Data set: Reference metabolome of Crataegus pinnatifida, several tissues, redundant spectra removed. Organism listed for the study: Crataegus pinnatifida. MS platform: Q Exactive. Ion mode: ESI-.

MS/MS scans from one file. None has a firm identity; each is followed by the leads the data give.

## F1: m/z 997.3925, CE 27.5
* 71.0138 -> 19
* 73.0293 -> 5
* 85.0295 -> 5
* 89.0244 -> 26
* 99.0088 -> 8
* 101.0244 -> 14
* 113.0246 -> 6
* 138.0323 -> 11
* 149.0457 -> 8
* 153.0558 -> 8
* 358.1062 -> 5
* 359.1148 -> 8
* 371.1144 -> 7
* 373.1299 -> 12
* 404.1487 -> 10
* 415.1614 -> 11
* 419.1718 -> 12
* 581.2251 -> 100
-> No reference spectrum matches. No confident formula. Fragments with one fitting formula: 153.0558 C8H9O3-, 149.0457 C5H9O5-, 113.0246 C5H5O3-, 101.0244 C4H5O3-, 99.0088 C4H3O3-, 89.0244 C3H5O3-, 73.0293 C3H5O2-, 71.0138 C3H3O2-.

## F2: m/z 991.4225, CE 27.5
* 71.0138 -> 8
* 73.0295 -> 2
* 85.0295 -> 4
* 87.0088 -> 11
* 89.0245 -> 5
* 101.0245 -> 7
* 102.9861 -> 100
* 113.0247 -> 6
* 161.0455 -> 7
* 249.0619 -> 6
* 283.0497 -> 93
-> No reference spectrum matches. No confident formula. Fragments with one fitting formula: 161.0455 C6H9O5-, 113.0247 C5H5O3-, 101.0245 C4H5O3-, 87.0088 C3H3O3-, 71.0138 C3H3O2-.

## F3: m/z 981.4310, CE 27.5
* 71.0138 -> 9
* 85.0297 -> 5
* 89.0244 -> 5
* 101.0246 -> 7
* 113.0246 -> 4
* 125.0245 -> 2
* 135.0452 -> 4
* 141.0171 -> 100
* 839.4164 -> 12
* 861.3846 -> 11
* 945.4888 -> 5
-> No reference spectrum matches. No confident formula. Fragments with one fitting formula: 101.0246 C4H5O3-, 71.0138 C3H3O2-.

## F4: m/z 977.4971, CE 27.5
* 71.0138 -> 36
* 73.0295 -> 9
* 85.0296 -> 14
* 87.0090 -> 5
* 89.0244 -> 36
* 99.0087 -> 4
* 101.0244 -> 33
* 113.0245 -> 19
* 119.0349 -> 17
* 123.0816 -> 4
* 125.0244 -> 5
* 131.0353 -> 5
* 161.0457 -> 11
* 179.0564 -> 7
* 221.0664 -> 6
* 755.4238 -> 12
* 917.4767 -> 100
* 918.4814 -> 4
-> Tentative composition C47H77O21-.
Annotated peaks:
  71.0138 = C3H3O2-
  73.0295 = C3H5O2-
  85.0296 = C4H5O2-
  87.0090 = C3H3O3-
  89.0244 = C3H5O3-
  99.0087 = C4H3O3-
  101.0244 = C4H5O3-
  113.0245 = C5H5O3-
  119.0349 = C4H7O4-
  123.0816 = C8H11O-
  125.0244 = C6H5O3-
  131.0353 = C5H7O4-
  161.0457 = C6H9O5-
  179.0564 = C6H11O6-
  221.0664 = C8H13O7-
  755.4238 = C39H63O14-
  917.4767 = C45H73O19- (C2H4O2 lost)

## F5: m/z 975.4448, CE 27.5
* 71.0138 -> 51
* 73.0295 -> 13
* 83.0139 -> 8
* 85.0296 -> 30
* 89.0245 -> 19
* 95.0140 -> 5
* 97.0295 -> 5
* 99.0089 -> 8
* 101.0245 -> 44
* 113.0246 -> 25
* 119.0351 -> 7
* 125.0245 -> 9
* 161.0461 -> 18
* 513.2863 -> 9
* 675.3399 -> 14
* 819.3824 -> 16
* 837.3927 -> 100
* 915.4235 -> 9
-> Tentative composition C46H71O22-.
Annotated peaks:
  71.0138 = C3H3O2-
  73.0295 = C3H5O2-
  83.0139 = C4H3O2-
  85.0296 = C4H5O2-
  89.0245 = C3H5O3-
  95.0140 = C5H3O2-
  97.0295 = C5H5O2-
  99.0089 = C4H3O3-
  101.0245 = C4H5O3-
  113.0246 = C5H5O3-
  119.0351 = C4H7O4-
  125.0245 = C6H5O3-
  161.0461 = C6H9O5-
  513.2863 = C30H41O7-
  675.3399 = C36H51O12-
  837.3927 = C42H61O17- (C4H10O5 lost)
  915.4235 = C44H67O20- (C2H4O2 lost)
Chance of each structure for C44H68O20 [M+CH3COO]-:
  COC1CC(OC2CCC3(C)C(CCC4C3CCC3(C)C4(O)CC(OC(C)=O)C3(O)C3=CC(=O)OC3)C2)OC(C)C1OC1OC(COC2OC(CO)C(O)C(O)C2O)C(O)C(O)C1O (in silico), p=0.13
  not listed, p=0.87

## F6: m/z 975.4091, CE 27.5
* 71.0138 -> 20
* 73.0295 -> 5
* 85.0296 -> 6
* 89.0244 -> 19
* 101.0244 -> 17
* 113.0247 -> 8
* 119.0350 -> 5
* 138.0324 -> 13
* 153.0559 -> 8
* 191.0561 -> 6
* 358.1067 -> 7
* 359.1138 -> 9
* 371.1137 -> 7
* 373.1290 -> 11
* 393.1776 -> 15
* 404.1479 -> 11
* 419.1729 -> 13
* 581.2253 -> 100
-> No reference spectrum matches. No confident formula. Fragments with one fitting formula: 153.0559 C8H9O3-, 119.0350 C4H7O4-, 113.0247 C5H5O3-, 101.0244 C4H5O3-, 89.0244 C3H5O3-, 85.0296 C4H5O2-, 73.0295 C3H5O2-, 71.0138 C3H3O2-.

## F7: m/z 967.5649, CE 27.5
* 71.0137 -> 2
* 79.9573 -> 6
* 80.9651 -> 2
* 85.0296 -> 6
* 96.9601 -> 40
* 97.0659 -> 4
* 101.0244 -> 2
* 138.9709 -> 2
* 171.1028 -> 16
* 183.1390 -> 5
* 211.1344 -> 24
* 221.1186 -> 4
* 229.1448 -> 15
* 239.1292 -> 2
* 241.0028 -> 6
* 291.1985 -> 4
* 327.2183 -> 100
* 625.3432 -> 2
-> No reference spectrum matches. No confident formula. Fragments with one fitting formula: 171.1028 C9H15O3-, 85.0296 C4H5O2-.

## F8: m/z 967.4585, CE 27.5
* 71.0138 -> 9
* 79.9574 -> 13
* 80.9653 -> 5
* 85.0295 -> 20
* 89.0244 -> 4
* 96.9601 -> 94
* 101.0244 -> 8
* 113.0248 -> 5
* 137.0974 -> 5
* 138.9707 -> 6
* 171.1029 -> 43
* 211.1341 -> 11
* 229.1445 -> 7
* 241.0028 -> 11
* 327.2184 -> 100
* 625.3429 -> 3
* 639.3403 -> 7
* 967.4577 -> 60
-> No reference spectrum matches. No confident formula. Fragments with one fitting formula: 171.1029 C9H15O3-, 113.0248 C5H5O3-, 101.0244 C4H5O3-, 85.0295 C4H5O2-, 71.0138 C3H3O2-.

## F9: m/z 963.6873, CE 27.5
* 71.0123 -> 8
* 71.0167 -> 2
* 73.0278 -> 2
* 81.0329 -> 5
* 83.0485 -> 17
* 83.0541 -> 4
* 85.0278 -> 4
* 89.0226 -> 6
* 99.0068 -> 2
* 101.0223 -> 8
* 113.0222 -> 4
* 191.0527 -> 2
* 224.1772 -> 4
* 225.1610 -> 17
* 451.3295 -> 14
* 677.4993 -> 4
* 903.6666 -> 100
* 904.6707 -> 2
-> Tentatively O=C1CCCCC(=O)NCCCCCCNC(=O)CCCCC(=O)NCCCCCCNC(=O)CCCCC(=O)NCCCCCCNC(=O)CCCCC(=O)NCCCCCCN1 (C48H88N8O8, [M+CH3COO]-).
Annotated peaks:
  225.1610 = C12H21N2O2-
  903.6666 = C48H87N8O8- (C2H4O2 lost)
Chance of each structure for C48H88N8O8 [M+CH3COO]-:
  O=C1CCCCC(=O)NCCCCCCNC(=O)CCCCC(=O)NCCCCCCNC(=O)CCCCC(=O)NCCCCCCNC(=O)CCCCC(=O)NCCCCCCN1, p=0.64
  not listed, p=0.36

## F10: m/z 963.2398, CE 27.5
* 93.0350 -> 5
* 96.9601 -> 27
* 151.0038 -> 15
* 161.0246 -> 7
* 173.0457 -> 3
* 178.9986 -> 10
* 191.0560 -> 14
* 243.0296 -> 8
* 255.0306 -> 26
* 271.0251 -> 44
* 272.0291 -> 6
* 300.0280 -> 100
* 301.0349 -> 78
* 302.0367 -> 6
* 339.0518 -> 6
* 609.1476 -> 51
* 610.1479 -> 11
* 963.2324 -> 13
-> Likely formula C43H48O25 ([M-H]-, ion C43H47O25-). Likely class: Flavonoids.
Annotated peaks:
  93.0350 = C6H5O-
  161.0246 = C9H5O3-
  191.0560 = C7H11O6-
  243.0296 = C13H7O5-
  300.0280 = C15H8O7-•
  301.0349 = C15H9O7-
  339.0518 = C18H11O7-
  609.1476 = C27H29O16-
  610.1479 = C34H26O11-•
  963.2324 = C43H47O25- precursor

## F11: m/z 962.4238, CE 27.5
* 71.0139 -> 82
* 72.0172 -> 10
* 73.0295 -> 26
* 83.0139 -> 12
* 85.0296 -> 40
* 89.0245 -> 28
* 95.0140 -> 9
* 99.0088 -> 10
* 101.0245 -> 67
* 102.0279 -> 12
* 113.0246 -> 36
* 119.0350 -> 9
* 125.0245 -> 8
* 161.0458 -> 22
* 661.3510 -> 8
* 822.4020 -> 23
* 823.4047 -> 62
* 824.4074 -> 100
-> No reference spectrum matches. No confident formula. Fragments with one fitting formula: 161.0458 C6H9O5-, 125.0245 C6H5O3-, 119.0350 C4H7O4-, 113.0246 C5H5O3-, 101.0245 C4H5O3-, 99.0088 C4H3O3-, 95.0140 C5H3O2-, 89.0245 C3H5O3-, 85.0296 C4H5O2-, 83.0139 C4H3O2-, 73.0295 C3H5O2-, 71.0139 C3H3O2-.

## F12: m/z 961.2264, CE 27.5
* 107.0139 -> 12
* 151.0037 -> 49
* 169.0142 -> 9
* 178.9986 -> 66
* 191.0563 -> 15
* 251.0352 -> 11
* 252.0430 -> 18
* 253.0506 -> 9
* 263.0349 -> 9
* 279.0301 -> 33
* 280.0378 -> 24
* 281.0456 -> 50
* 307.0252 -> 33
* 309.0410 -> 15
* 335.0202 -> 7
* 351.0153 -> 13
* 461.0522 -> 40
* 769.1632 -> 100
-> Tentative composition C43H45O25-.
Annotated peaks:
  169.0142 = C7H5O5-
  191.0563 = C7H11O6-
  252.0430 = C15H8O4-•
  253.0506 = C15H9O4-
  281.0456 = C16H9O5-
  309.0410 = C17H9O6-
  461.0522 = C24H13O10-
  769.1632 = C36H33O19- (C7H12O6 lost)

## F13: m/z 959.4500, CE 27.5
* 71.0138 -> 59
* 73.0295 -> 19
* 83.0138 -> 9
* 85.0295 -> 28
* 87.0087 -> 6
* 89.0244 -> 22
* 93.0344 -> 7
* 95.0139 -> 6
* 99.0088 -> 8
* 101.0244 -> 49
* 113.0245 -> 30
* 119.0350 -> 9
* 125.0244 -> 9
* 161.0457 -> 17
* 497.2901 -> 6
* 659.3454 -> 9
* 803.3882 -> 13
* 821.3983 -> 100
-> Likely COC1CC(OC2CCC3(C)C(CCC4C3CCC3(C)C(C5=CC(=O)OC5)C(OC(C)=O)CC43O)C2)OC(C)C1OC1OC(COC2OC(CO)C(O)C(O)C2O)C(O)C(O)C1O or a close isomer (C44H68O19, [M+CH3COO]-). Likely class: Steroids and steroid derivatives.
Annotated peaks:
  71.0138 = C3H3O2-
  73.0295 = C3H5O2-
  83.0138 = C4H3O2-
  85.0295 = C4H5O2-
  87.0087 = C3H3O3-
  89.0244 = C3H5O3-
  93.0344 = C6H5O-
  95.0139 = C5H3O2-
  99.0088 = C4H3O3-
  101.0244 = C4H5O3-
  113.0245 = C5H5O3-
  119.0350 = C4H7O4-
  125.0244 = C6H5O3-
  161.0457 = C6H9O5-
  497.2901 = C30H41O6-
  659.3454 = C36H51O11-
  821.3983 = C42H61O16- (C4H10O5 lost)

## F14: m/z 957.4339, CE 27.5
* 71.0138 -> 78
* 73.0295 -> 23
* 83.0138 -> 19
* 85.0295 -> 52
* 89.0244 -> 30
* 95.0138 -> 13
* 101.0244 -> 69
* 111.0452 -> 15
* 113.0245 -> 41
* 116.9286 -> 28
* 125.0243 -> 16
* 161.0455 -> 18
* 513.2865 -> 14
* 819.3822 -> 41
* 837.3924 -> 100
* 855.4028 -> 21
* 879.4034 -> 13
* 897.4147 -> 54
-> Likely formula C44H66O19 ([M+CH3COO]-, ion C46H69O21-). Likely class: Steroids and steroid derivatives.
Annotated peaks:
  71.0138 = C3H3O2-
  73.0295 = C3H5O2-
  83.0138 = C4H3O2-
  85.0295 = C4H5O2-
  89.0244 = C3H5O3-
  95.0138 = C5H3O2-
  101.0244 = C4H5O3-
  111.0452 = C6H7O2-
  113.0245 = C5H5O3-
  125.0243 = C6H5O3-
  161.0455 = C6H9O5-
  513.2865 = C30H41O7-
  819.3822 = C42H59O16- (C4H10O5 lost)
  837.3924 = C42H61O17- (C4H8O4 lost)
  855.4028 = C42H63O18- (C4H6O3 lost)
  879.4034 = C44H63O18- (C2H6O3 lost)
  897.4147 = C44H65O19- (C2H4O2 lost)

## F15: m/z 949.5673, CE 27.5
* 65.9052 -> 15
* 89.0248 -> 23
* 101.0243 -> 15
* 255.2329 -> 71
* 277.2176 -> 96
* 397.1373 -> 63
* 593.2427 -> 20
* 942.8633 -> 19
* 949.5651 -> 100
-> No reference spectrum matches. No confident formula. Fragments with one fitting formula: 101.0243 C4H5O3-, 89.0248 C3H5O3-.

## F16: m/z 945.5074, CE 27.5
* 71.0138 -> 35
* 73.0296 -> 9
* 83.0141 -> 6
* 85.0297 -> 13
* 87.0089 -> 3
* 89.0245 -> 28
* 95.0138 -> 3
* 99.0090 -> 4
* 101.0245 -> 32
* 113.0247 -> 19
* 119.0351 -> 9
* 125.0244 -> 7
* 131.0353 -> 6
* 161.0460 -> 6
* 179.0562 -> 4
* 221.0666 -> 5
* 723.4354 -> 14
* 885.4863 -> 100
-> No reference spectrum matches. No confident formula. Neutral losses: C2H4O2 to 885.4863. Fragments with one fitting formula: 161.0460 C6H9O5-, 131.0353 C5H7O4-, 125.0244 C6H5O3-, 119.0351 C4H7O4-, 113.0247 C5H5O3-, 101.0245 C4H5O3-, 89.0245 C3H5O3-, 85.0297 C4H5O2-, 83.0141 C4H3O2-, 73.0296 C3H5O2-, 71.0138 C3H3O2-.

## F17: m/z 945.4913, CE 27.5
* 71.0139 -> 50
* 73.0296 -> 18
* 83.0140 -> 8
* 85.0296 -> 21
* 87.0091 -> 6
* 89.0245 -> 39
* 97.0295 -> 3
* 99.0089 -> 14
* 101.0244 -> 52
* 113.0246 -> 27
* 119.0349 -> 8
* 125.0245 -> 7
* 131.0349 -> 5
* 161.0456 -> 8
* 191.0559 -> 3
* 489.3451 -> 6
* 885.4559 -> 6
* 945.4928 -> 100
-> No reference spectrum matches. No confident formula. Fragments with one fitting formula: 161.0456 C6H9O5-, 131.0349 C5H7O4-, 125.0245 C6H5O3-, 119.0349 C4H7O4-, 113.0246 C5H5O3-, 101.0244 C4H5O3-, 99.0089 C4H3O3-, 97.0295 C5H5O2-, 89.0245 C3H5O3-, 87.0091 C3H3O3-, 85.0296 C4H5O2-, 83.0140 C4H3O2-, 73.0296 C3H5O2-, 71.0139 C3H3O2-.

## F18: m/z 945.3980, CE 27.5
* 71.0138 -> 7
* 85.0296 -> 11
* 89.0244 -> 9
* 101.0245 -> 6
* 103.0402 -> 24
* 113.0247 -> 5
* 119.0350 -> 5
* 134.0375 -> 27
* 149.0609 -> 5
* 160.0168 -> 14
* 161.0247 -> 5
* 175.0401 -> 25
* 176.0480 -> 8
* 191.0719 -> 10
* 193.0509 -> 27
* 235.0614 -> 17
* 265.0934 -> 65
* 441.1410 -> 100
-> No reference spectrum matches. No confident formula. Fragments with one fitting formula: 119.0350 C4H7O4-, 103.0402 C4H7O3-, 101.0245 C4H5O3-, 89.0244 C3H5O3-, 85.0296 C4H5O2-, 71.0138 C3H3O2-.

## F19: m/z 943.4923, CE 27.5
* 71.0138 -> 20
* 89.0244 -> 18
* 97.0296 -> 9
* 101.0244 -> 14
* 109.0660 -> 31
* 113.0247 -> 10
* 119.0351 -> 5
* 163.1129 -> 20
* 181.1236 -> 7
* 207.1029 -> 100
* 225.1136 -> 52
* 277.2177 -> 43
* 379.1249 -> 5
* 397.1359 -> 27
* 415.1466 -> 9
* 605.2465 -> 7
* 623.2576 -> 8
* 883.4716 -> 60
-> Tentative composition C47H75O19-.
Annotated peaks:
  71.0138 = C3H3O2-
  89.0244 = C3H5O3-
  97.0296 = C5H5O2-
  101.0244 = C4H5O3-
  109.0660 = C7H9O-
  113.0247 = C5H5O3-
  119.0351 = C4H7O4-
  163.1129 = C11H15O-
  181.1236 = C11H17O2-
  207.1029 = C12H15O3-
  225.1136 = C12H17O4-
  277.2177 = C18H29O2-
  379.1249 = C15H23O11-
  397.1359 = C15H25O12-
  415.1466 = C15H27O13-
  605.2465 = C27H41O15-
  623.2576 = C27H43O16-
  883.4716 = C45H71O17- (C2H4O2 lost)

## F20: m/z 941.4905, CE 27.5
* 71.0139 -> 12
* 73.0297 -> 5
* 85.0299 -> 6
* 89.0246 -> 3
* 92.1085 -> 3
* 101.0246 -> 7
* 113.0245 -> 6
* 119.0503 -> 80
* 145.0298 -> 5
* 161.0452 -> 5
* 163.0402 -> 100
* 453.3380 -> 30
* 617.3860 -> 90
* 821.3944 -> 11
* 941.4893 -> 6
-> Tentative composition C51H73O16-.
Annotated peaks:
  71.0139 = C3H3O2-
  73.0297 = C3H5O2-
  85.0299 = C4H5O2-
  101.0246 = C4H5O3-
  113.0245 = C5H5O3-
  119.0503 = C8H7O-
  145.0298 = C9H5O2-
  161.0452 = C6H9O5-
  163.0402 = C9H7O3-
  453.3380 = C30H45O3-
  617.3860 = C39H53O6-
  821.3944 = C42H61O16- (C9H12 lost)
  941.4893 = C51H73O16- precursor

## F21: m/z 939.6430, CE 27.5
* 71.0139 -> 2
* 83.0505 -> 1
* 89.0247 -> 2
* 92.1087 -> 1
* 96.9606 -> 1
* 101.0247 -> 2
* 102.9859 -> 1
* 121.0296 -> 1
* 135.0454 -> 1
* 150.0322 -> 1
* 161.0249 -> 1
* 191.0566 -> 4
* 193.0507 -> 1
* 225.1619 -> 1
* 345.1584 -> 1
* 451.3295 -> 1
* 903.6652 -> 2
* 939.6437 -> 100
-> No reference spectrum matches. No confident formula. Fragments with one fitting formula: 101.0247 C4H5O3-, 89.0247 C3H5O3-, 83.0505 C5H7O-, 71.0139 C3H3O2-.

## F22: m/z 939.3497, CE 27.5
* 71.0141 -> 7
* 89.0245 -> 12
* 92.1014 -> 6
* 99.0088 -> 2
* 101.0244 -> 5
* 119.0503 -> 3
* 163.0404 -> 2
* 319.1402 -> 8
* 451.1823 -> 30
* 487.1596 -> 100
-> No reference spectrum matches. No confident formula. Fragments with one fitting formula: 101.0244 C4H5O3-, 89.0245 C3H5O3-, 71.0141 C3H3O2-.

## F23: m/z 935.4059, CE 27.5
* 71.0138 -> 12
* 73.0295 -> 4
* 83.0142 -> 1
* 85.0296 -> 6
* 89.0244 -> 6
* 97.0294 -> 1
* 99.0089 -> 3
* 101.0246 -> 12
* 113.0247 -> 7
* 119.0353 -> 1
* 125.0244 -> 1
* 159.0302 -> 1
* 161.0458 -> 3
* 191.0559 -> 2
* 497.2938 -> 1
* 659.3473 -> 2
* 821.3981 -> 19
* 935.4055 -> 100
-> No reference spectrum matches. No confident formula. Fragments with one fitting formula: 161.0458 C6H9O5-, 125.0244 C6H5O3-, 113.0247 C5H5O3-, 101.0246 C4H5O3-, 99.0089 C4H3O3-, 89.0244 C3H5O3-, 85.0296 C4H5O2-, 73.0295 C3H5O2-, 71.0138 C3H3O2-.

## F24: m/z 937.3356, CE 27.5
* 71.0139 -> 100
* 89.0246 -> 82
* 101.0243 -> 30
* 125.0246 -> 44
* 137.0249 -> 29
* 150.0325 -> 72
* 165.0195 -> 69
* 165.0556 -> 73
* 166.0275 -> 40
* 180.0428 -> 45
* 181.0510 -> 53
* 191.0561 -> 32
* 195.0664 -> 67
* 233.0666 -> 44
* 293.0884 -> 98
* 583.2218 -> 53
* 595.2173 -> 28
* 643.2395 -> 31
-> Tentative composition C44H57O22-.
Annotated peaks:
  71.0139 = C3H3O2-
  89.0246 = C3H5O3-
  101.0243 = C4H5O3-
  125.0246 = C6H5O3-
  137.0249 = C7H5O3-
  150.0325 = C8H6O3-•
  165.0195 = C8H5O4-
  165.0556 = C9H9O3-
  166.0275 = C8H6O4-•
  180.0428 = C9H8O4-•
  181.0510 = C9H9O4-
  191.0561 = C7H11O6-
  195.0664 = C10H11O4-
  233.0666 = C9H13O7-
  293.0884 = C11H17O9-
  595.2173 = C32H35O11-
  643.2395 = C33H39O13-

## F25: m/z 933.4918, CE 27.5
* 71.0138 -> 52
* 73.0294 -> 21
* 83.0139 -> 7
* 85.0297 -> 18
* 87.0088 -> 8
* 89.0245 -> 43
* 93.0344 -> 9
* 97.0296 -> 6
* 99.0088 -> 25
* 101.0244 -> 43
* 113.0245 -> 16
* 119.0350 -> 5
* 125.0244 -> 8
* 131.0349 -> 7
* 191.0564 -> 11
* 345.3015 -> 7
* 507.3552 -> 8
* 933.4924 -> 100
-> Likely formula C42H78O22 ([M-H]-, ion C42H77O22-).
Annotated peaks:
  71.0138 = C3H3O2-
  73.0294 = C3H5O2-
  83.0139 = C4H3O2-
  85.0297 = C4H5O2-
  87.0088 = C3H3O3-
  89.0245 = C3H5O3-
  93.0344 = C6H5O-
  97.0296 = C5H5O2-
  99.0088 = C4H3O3-
  101.0244 = C4H5O3-
  113.0245 = C5H5O3-
  119.0350 = C4H7O4-
  125.0244 = C6H5O3-
  131.0349 = C5H7O4-
  191.0564 = C7H11O6-
  345.3015 = C20H41O4-
  507.3552 = C26H51O9-
  933.4924 = C42H77O22- precursor
